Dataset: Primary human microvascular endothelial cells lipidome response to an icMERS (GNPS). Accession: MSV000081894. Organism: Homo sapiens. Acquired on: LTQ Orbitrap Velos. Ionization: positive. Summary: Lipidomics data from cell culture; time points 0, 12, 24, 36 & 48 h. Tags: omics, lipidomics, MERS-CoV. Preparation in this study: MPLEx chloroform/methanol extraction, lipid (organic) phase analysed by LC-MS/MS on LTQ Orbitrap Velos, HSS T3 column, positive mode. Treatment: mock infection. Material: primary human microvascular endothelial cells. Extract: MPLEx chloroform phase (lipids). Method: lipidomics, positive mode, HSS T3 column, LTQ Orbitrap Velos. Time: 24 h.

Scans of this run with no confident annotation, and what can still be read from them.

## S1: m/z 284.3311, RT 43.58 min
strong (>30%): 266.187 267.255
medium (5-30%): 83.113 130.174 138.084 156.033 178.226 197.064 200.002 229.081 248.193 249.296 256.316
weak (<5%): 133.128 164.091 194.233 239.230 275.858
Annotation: Best ion formula, uncertain: C19H42N+.

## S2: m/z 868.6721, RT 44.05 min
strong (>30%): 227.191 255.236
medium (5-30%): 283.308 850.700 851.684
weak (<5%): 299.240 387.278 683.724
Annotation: The ion is C46H94NO13+. A better scan would help confirm this. Some main peaks are unassigned, so the spectrum may be mixed.

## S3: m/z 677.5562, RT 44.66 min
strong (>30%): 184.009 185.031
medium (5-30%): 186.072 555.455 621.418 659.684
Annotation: The ion is C37H78N2O6P+. A better scan would help confirm this. Some main peaks are unassigned, so the spectrum may be mixed.

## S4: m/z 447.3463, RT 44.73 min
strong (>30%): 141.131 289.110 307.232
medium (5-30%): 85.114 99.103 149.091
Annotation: Best ion formula, uncertain: C28H47O4+. Some main peaks are unassigned, so the spectrum may be mixed.

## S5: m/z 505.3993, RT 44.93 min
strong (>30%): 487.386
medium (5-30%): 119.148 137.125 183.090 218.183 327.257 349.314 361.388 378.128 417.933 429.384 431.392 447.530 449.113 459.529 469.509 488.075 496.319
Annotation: Best ion formula, uncertain: C30H53N2O4+.

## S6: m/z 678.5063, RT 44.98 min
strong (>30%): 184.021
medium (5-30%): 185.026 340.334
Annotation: The ion is C36H73NO8P+.

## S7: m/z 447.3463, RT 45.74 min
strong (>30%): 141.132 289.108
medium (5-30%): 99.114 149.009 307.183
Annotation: Best ion formula, uncertain: C28H47O4+. Some main peaks are unassigned, so the spectrum may be mixed.

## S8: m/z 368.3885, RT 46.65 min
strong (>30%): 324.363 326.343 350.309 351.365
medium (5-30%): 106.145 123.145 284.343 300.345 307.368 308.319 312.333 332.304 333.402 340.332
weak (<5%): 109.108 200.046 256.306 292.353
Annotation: Best ion formula, uncertain: C24H50NO+.

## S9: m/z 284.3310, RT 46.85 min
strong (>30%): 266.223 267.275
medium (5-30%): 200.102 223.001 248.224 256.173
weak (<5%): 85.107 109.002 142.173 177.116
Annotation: Best ion formula, uncertain: C19H42N+. Some main peaks are unassigned, so the spectrum may be mixed.

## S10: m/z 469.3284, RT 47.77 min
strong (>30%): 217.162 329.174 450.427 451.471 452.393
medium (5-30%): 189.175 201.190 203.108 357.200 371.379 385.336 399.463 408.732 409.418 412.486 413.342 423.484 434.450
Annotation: Best ion formula, uncertain: C28H46NaO4+.

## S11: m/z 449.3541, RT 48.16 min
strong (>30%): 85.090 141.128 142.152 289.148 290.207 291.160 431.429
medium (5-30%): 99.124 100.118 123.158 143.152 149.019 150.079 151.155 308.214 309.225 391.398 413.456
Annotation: Low-mass fragments fit 141.128 C9H17O+.

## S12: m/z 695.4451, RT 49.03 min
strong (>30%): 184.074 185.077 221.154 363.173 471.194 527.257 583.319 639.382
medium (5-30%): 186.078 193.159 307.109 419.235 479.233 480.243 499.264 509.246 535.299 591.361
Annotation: Precursor loses C4H8 to 639.382.

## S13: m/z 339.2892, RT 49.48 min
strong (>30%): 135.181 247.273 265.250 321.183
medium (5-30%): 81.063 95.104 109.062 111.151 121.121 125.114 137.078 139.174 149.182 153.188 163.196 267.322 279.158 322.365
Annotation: The ion is C21H39O3+. A better scan would help confirm this. Some main peaks are unassigned, so the spectrum may be mixed.

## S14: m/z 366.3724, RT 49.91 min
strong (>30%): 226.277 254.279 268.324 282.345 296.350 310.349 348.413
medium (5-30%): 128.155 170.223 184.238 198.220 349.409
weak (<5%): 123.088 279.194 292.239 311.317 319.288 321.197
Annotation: Best ion formula, uncertain: C24H48NO+. This ion alone may not settle the call. Some main peaks are unassigned, so the spectrum may be mixed.

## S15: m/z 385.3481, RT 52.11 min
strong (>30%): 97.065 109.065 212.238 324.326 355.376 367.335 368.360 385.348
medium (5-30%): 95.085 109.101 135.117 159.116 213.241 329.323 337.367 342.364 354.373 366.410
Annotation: Low-mass fragments fit 159.116 C12H15+, 135.117 C10H15+, 109.101 C8H13+, 109.065 C7H9O+, 97.065 C6H9O+, 95.085 C7H11+.
